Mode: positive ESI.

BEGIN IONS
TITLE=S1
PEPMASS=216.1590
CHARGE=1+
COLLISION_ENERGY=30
57.071 296 C4H9+ loss of C7H13NO3
58.066 622
72.045 226
74.097 241
81.071 215 C6H9+ loss of C5H13NO3
95.086 227 C7H11+ loss of C4H11NO3
97.065 312 C6H9O+ loss of C5H13NO2
111.044 822 C6H7O2+ loss of C5H15NO
123.080 397 C8H11O+ loss of C3H11NO2
125.097 283 C8H13O+ loss of C3H9NO2
130.033 339
135.080 272 C9H11O+ loss of C2H11NO2
142.996 313
153.092 307 C9H13O2+ loss of C2H9NO
155.071 401
171.149 999
173.081 416
180.138 596 C11H18NO+ loss of 2 H2O
181.087 328
185.900 237
198.185 393
202.964 399
END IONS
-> Best ion formula, uncertain: C11H22NO3+. Estimated probability 0.82. Retention time: 409 s.

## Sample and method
Sample origin: Homo sapiens
Acquired on: Agilent 6545 QTOF
Material: breast cancer cells
Strain: MDA-MB-231
Extract: 80% methanol
Genotype: KDM2B knockdown (shKDM2B)
Sample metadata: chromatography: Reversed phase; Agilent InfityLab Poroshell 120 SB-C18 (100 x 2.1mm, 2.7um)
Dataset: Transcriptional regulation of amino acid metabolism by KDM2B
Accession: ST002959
